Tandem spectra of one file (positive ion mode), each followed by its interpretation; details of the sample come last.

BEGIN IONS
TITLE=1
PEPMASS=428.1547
283.0970 26 C17H15O4+ (loss of C2H11NO6)
285.1126 22 C17H17O4+ (loss of C2H9NO6)
287.0917 20 C16H15O5+ (loss of C3H11NO5)
301.1074 36 C17H17O5+ (loss of C2H9NO5)
319.1180 24 C17H19O6+ (loss of C2H7NO4)
329.1021 43 C18H17O6+ (loss of CH9NO4)
329.1390 26
347.1129 70 C18H19O7+ (loss of CH7NO3)
347.1501 22
357.0967 28 C19H17O7+ (loss of H9NO3)
357.1342 20
365.1226 50
375.1078 65 C19H19O8+ (loss of 2 H2O + NH3)
375.1459 29
393.1185 100 C19H21O9+ (loss of H2O + NH3)
393.1572 23
411.1270 63
428.1523 32 C19H26NO10+ precursor
END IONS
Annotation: Ion C19H26NO10+, likely [M+NH4]+ of C19H22O10; structure open. Estimated probability 0.90. RT = 195 s

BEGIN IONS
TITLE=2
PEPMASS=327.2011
89.0603 100 C4H9O2+
133.0861 56
177.1122 11 C8H17O4+ (loss of C6H14O4)
189.0910 10
203.0699 8
203.1066 8
217.0864 12
235.0953 9
245.0800 9
263.0895 14
264.1239 9
281.0999 9
281.1597 16 C12H25O7+ (loss of C2H6O)
292.1219 9
309.0999 11
309.1441 16
310.1273 21
327.1996 23 C14H31O8+ precursor
END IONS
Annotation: Tentatively heptaethylene glycol, OCCOCCOCCOCCOCCOCCOCCO or a related isomer (C14H30O8, [M+H]+). Estimated probability 0.68. RT = 195 s.
Structure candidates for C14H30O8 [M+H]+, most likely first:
heptaethylene glycol, OCCOCCOCCOCCOCCOCCOCCO: 14%
not listed: 86%

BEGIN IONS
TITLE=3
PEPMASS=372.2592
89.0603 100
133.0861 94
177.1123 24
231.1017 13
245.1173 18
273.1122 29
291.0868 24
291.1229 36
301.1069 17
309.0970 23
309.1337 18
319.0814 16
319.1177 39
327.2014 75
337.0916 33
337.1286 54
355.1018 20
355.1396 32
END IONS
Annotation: Composition C16H38NO8+; not identified further. A better scan would help confirm this. Much of the strong signal is not assigned to this ion. RT = 198 s

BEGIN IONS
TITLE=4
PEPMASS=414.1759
269.1169 30
287.0918 32 C16H15O5+ (loss of C3H13NO4)
287.1277 38 C17H19O4+ (loss of C2H9NO5)
297.1120 28 C18H17O4+ (loss of CH11NO5)
305.1020 33 C16H17O6+ (loss of C3H11NO3)
315.0862 37 C17H15O6+ (loss of C2H13NO3)
315.1230 66 C18H19O5+ (loss of CH9NO4)
333.0964 63
333.1336 69 C18H21O6+ (loss of CH7NO3)
343.1178 41 C19H19O6+ (loss of H9NO3)
351.1074 58 C17H19O8+ (loss of C2H9NO)
351.1455 32 C18H23O7+ (loss of CH5NO2)
361.0907 46
361.1286 88 C19H21O7+ (loss of 2 H2O + NH3)
379.1017 100
379.1401 94 C19H23O8+ (loss of H2O + NH3)
397.1122 55
397.1511 48 C19H25O9+ (loss of NH3)
END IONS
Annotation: Ion C19H28NO9+, likely [M+NH4]+ of C19H24O9; structure open. Estimated probability 0.98. RT = 199 s

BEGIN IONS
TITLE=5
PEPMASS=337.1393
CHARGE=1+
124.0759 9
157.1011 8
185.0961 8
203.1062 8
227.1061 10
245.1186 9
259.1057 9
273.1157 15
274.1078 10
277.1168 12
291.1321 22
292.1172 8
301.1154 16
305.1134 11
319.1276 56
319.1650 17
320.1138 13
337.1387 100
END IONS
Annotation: Best ion formula, uncertain: C16H21N2O6+. A better scan would help confirm this. RT = 199 s

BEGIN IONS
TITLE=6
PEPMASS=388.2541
89.0603 100 C4H9O2+
133.0861 65
177.1123 15 C8H17O4+
243.1018 8
247.0965 6
261.1165 11
289.1123 15
307.0862 9
307.1236 19
317.1082 10
325.0967 7
325.1349 12
335.0803 6
335.1192 20
353.0909 10
353.1305 27
371.1428 9
371.2365 21
END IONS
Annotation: [M+NH4]+ of C16H34O9, probably Octaethylene glycol, OCCOCCOCCOCCOCCOCCOCCOCCO. A better scan would help confirm this. Estimated probability 0.78. RT = 200 s.
Structure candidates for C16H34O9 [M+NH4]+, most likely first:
Octaethylene glycol, OCCOCCOCCOCCOCCOCCOCCOCCO: 78%
not listed: 22%

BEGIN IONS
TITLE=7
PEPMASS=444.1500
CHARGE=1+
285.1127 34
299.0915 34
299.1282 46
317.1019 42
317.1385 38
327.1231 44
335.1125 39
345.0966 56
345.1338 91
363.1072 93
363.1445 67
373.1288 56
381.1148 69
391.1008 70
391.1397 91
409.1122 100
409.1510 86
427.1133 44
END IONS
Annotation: Ion C19H26NO11+, likely [M+NH4]+ of C19H22O11; structure open. RT = 205 s

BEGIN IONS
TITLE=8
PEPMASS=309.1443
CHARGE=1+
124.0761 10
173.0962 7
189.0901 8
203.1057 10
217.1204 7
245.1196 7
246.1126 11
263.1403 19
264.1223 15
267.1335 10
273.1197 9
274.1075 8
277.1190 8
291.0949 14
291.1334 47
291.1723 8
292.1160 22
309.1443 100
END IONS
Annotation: Composition C15H21N2O5+; not identified further. A better scan would help confirm this. RT = 209 s

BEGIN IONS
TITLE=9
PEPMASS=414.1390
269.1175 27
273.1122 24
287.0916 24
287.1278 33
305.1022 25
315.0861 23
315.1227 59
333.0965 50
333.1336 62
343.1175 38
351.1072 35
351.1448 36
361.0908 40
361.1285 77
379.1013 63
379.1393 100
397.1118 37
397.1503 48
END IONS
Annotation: Ion C18H24NO10+, likely [M+NH4]+ of C18H20O10; structure open. RT = 211 s

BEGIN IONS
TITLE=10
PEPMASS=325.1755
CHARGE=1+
124.0758 3 C7H10NO+
145.1011 2
173.0963 3 C12H13O+ (loss of C4H12N2O4)
191.1063 2 C12H15O2+ (loss of C4H10N2O3)
201.0905 2
215.1051 2
243.1006 3
251.1391 31 C13H19N2O3+ (loss of C3H6O2)
261.1136 4 C15H17O4+ (loss of CH8N2O)
262.1084 2 C14H16NO4+ (loss of C2H9NO)
266.1625 26 C14H22N2O3+•
279.1304 4
289.1104 3
290.1028 2
307.1269 7
308.1131 4
310.1523 19 C15H22N2O5+•
325.1758 100 C16H25N2O5+ precursor
END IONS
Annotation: Best ion formula, uncertain: C16H25N2O5+. Estimated probability 0.69. RT = 212 s

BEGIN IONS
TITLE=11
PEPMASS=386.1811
215.1071 22
231.1013 21
259.0969 32 C15H15O4+ (loss of C3H13NO4)
261.1125 21 C15H17O4+ (loss of C3H11NO4)
277.1074 32 C15H17O5+ (loss of C3H11NO3)
287.0917 36 C16H15O5+ (loss of C2H13NO3)
287.1278 41 C17H19O4+ (loss of CH9NO4)
305.1021 64 C16H17O6+ (loss of C2H11NO2)
305.1385 40 C17H21O5+ (loss of CH7NO3)
315.1230 26 C18H19O5+ (loss of H9NO3)
323.1128 55 C16H19O7+ (loss of C2H9NO)
333.0968 57
333.1339 54 C18H21O6+ (loss of 2 H2O + NH3)
351.1074 100
351.1447 65 C18H23O7+ (loss of H2O + NH3)
368.1313 23
369.1180 60
369.1555 26 C18H25O8+ (loss of NH3)
END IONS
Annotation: Ion C18H28NO8+, likely [M+NH4]+ of C18H24O8; structure open. Estimated probability 0.99. RT = 213 s

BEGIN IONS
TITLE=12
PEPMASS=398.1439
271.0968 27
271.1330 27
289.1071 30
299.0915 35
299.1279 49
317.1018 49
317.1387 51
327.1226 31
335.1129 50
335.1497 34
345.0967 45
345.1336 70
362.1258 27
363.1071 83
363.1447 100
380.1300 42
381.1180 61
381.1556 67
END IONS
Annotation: Composition C18H24NO9+; not identified further. RT = 223 s

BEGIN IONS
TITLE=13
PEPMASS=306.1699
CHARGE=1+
96.0813 11 C6H10N+
128.0708 2 C6H10NO2+ (loss of C11H14O2)
173.0595 2 C11H9O2+ (loss of C6H15NO2)
205.0860 3 C12H13O3+ (loss of C5H11NO)
214.0866 2
228.1032 2 C14H14NO2+ (loss of C3H10O2)
228.1381 8 C15H18NO+ (loss of C2H6O3)
243.0870 2
253.1072 2
256.1333 10 C16H18NO2+ (loss of CH6O2)
260.0907 2
260.1258 2
260.1649 4 C16H22NO2+ (loss of CH2O2)
274.1440 19 C16H20NO3+ (loss of CH4O)
288.0899 2
288.1250 4
288.1600 17 C17H22NO3+ (loss of H2O)
306.1703 100 C17H24NO4+ precursor
END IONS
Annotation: Ion C17H24NO4+, likely [M+H]+ of C17H23NO4; structure open. Estimated probability 0.87. RT = 224 s

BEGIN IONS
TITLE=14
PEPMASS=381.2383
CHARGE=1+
95.0860 8 C7H11+
105.0703 44 C8H9+
109.1015 11 C8H13+
118.0501 5 C4H8NO3+
119.0858 27 C9H11+
131.0857 4 C10H11+
145.1011 8
169.1012 6 C13H13+
201.1639 7 C15H21+ (loss of C5H12N2O5)
211.1480 7
229.1587 18 C16H21O+ (loss of C4H12N2O4)
246.1853 19 C16H24NO+ (loss of C4H9NO4)
299.1291 4
317.1411 4
345.1348 4
363.1529 7
364.1405 4
381.2398 100 C20H33N2O5+ precursor
END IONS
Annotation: Best ion formula, uncertain: C20H33N2O5+. This ion alone may not settle the call. Estimated probability 0.78. RT = 224 s

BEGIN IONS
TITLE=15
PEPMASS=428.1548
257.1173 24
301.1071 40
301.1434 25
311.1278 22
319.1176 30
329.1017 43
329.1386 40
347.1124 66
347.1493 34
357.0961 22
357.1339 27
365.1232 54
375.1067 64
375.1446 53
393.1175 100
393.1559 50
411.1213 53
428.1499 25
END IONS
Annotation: Ion C19H26NO10+, likely [M+NH4]+ of C19H22O10; structure open. RT = 226 s

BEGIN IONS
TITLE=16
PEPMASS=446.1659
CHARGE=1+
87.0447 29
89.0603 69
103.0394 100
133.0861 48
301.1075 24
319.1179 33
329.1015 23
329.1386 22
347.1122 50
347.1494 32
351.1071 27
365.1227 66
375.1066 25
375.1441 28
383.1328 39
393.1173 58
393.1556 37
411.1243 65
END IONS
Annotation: Ion C19H28NO11+, likely [M+NH4]+ of C19H24O11; structure open. RT = 227 s

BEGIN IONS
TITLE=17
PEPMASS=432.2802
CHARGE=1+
87.0447 6 C4H7O2+
89.0603 100 C4H9O2+
133.0860 66
177.1122 18 C8H17O4+
221.1381 3
305.1008 3
315.1218 3
333.0959 3
333.1324 5
351.1058 5
351.1430 5
361.1268 3
369.1149 4
379.1000 4
379.1375 6
397.1102 4
397.1479 4
415.2534 16
END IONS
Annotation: [M+NH4]+ of C18H38O10, probably Nonaethylene glycol, OCCOCCOCCOCCOCCOCCOCCOCCOCCO. Likely class: Organooxygen compounds. Estimated probability 0.85. RT = 228 s.
Structure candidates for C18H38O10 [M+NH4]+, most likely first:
Nonaethylene glycol, OCCOCCOCCOCCOCCOCCOCCOCCOCCO: 85%
not listed: 15%

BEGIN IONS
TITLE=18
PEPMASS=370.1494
215.1068 22 C14H15O2+ (loss of C3H9NO6)
243.1016 30 C15H15O3+ (loss of C2H9NO5)
245.1171 17 C15H17O3+ (loss of C2H7NO5)
261.1122 23 C15H17O4+ (loss of C2H7NO4)
271.0969 24 C16H15O4+ (loss of CH9NO4)
271.1328 27
289.1074 53 C16H17O5+ (loss of CH7NO3)
289.1433 31
307.1176 54 C16H19O6+ (loss of CH5NO2)
317.1017 46
317.1385 42
334.1301 17 C17H20NO6+ (loss of 2 H2O)
335.1123 100
335.1493 56
352.1394 29 C17H22NO7+ (loss of H2O)
353.1235 80 C17H21O8+ (loss of NH3)
353.1607 29
370.1490 32 C17H24NO8+ precursor
END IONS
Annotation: Composition C17H24NO8+; not identified further. Estimated probability 0.99. RT = 229 s

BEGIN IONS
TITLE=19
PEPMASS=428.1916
255.1020 24
301.1077 36 C17H17O5+ (loss of C3H13NO4)
301.1438 26 C18H21O4+ (loss of C2H9NO5)
311.1283 25 C19H19O4+ (loss of CH11NO5)
319.1178 30 C17H19O6+ (loss of C3H11NO3)
329.1021 39 C18H17O6+ (loss of C2H13NO3)
329.1391 53 C19H21O5+ (loss of CH9NO4)
347.1127 67 C18H19O7+ (loss of C2H11NO2)
347.1500 46 C19H23O6+ (loss of CH7NO3)
357.1343 38 C20H21O6+ (loss of H9NO3)
365.1238 60 C18H21O8+ (loss of C2H9NO)
375.1068 58
375.1448 61 C20H23O7+ (loss of 2 H2O + NH3)
393.1178 100
393.1560 59 C20H25O8+ (loss of H2O + NH3)
411.1211 53
411.1703 25
428.1960 30 C20H30NO9+ precursor
END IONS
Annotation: Ion C20H30NO9+, likely [M+NH4]+ of C20H26O9; structure open. Estimated probability 0.97. RT = 229 s

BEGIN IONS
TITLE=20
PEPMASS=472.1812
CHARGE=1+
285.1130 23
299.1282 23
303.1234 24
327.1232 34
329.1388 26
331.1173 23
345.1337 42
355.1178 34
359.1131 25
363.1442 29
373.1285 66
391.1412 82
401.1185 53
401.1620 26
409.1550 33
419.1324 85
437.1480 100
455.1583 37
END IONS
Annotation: Ion C21H30NO11+, likely [M+NH4]+ of C21H26O11; structure open. RT = 229 s

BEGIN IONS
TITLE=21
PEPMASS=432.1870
87.0446 6 C4H7O2+
89.0602 100 C4H9O2+
131.0704 2
133.0860 68
177.1121 16 C8H17O4+
221.1381 3
415.2535 14
END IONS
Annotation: Best ion formula, uncertain: C19H30NO10+. Estimated probability 0.81. RT = 230 s

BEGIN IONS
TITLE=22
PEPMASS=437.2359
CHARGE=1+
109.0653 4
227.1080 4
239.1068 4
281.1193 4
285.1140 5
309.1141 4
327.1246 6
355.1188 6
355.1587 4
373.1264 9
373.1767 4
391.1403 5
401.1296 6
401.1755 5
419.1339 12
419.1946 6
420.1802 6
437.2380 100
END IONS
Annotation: Best ion formula, uncertain: C18H38NaO10+. This ion alone may not settle the call. RT = 232 s

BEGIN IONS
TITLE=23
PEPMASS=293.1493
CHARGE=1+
122.0604 7 C7H8NO+ (loss of C8H13NO3)
124.0760 22 C7H10NO+ (loss of C8H11NO3)
136.0758 4 C8H10NO+ (loss of C7H11NO3)
138.0914 6 C8H12NO+ (loss of C7H9NO3)
159.1170 6 C12H15+ (loss of C3H6N2O4)
173.0966 5 C12H13O+ (loss of C3H8N2O3)
187.1116 6 C13H15O+ (loss of C2H6N2O3)
201.0902 5
204.1386 5 C13H18NO+ (loss of C2H3NO3)
229.1234 5
230.1179 8 C14H16NO2+ (loss of CH5NO2)
247.1429 9
248.1281 12 C14H18NO3+ (loss of CH3NO)
261.1239 6 C14H17N2O3+ (loss of CH4O)
275.1018 8
275.1386 22
276.1230 13 C15H18NO4+ (loss of NH3)
293.1500 100 C15H21N2O4+ precursor
END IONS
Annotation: Ion C15H21N2O4+, likely [M+H]+ of C15H20N2O4; structure open. Estimated probability 0.85. RT = 235 s

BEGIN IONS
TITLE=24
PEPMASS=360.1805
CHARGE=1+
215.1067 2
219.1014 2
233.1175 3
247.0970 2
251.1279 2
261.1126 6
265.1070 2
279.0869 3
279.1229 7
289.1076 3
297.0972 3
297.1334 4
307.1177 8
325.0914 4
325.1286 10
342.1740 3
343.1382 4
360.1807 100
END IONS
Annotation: No annotation. RT = 237 s

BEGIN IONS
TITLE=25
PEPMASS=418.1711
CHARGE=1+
231.1014 28
245.1172 27 C15H17O3+ (loss of C3H11NO7)
273.1122 38 C16H17O4+ (loss of C2H11NO6)
277.1075 31 C15H17O5+ (loss of C3H11NO5)
291.1228 37 C16H19O5+ (loss of C2H9NO5)
301.1071 33 C17H17O5+ (loss of CH11NO5)
305.1021 34 C16H17O6+ (loss of C2H11NO4)
309.1332 25 C16H21O6+ (loss of C2H7NO4)
319.1176 74 C17H19O6+ (loss of CH9NO4)
323.1126 35 C16H19O7+ (loss of C2H9NO3)
337.1280 97
347.1122 48
347.1496 26
355.1385 52
365.1227 100
365.1608 29
383.1336 98 C18H23O9+ (loss of H2O + NH3)
401.1393 28
END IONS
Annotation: Ion C18H28NO10+, likely [M+NH4]+ of C18H24O10; structure open. Estimated probability 0.93. RT = 242 s

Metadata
Source given for the study: environmental samples
Acquired on: Q Exactive
Preparation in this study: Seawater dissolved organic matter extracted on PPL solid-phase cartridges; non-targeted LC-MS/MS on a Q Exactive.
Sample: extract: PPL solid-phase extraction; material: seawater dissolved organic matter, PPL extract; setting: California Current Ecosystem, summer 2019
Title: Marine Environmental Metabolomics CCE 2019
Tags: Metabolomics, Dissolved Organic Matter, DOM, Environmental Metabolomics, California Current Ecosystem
